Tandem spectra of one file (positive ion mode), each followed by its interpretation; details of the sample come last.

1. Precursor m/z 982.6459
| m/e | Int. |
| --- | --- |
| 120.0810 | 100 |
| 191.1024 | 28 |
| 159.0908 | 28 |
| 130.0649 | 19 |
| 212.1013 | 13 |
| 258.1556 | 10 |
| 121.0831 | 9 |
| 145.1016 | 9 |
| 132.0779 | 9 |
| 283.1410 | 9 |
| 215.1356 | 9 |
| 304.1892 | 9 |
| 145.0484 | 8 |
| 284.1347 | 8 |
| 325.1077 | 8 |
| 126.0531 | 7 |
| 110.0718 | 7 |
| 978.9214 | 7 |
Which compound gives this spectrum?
Small ions: 145.1016 C11H13+, 130.0649 C9H8N+, 120.0810 C8H10N+. Possible markers: 130.0649 (indole methylene), 120.0810 (phenylalanine immonium). No formula scored well. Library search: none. Retention 6.5 min.

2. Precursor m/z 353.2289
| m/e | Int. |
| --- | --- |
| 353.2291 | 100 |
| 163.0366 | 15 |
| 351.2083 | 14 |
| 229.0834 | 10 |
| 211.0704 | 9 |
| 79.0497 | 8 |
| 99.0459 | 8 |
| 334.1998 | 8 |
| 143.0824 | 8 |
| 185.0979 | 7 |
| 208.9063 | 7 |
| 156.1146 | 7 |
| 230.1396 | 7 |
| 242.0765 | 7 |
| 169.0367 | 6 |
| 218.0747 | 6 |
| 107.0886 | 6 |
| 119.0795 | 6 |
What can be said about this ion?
Best ion formula, uncertain: C18H34NaO5+. This ion alone may not settle the call. Retention 6.6 min.

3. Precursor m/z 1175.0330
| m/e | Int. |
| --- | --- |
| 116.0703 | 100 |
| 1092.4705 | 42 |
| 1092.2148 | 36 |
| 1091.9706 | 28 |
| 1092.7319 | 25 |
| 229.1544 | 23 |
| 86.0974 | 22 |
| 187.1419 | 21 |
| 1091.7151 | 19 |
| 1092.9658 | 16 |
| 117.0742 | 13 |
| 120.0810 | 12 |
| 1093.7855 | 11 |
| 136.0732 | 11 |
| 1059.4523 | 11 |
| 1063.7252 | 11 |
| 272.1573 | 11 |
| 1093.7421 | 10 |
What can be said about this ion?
Small ions: 120.0810 C8H10N+, 116.0703 C5H10NO2+, 86.0974 C5H12N+. Possible markers: 86.0974 (leucine or isoleucine immonium). No formula scored well. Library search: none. Retention 6.6 min.

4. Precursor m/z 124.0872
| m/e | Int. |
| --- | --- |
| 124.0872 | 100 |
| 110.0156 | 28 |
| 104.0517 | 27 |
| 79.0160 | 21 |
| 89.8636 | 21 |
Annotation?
Best ion formula, uncertain: C6H10N3+. May be an in-source fragment. Retention 11.7 min.

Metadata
Organism or sample type: Solanum tuberosum
MS platform: maXis Impact
Study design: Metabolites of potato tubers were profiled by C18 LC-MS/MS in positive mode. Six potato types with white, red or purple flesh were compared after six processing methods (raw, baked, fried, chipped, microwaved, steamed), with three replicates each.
This injection: method: C18 reversed-phase, positive polarity, maXis Impact; strain: Purple Majesty; treatment: raw (unprocessed); material: potato tuber; flesh color: Purple
Project: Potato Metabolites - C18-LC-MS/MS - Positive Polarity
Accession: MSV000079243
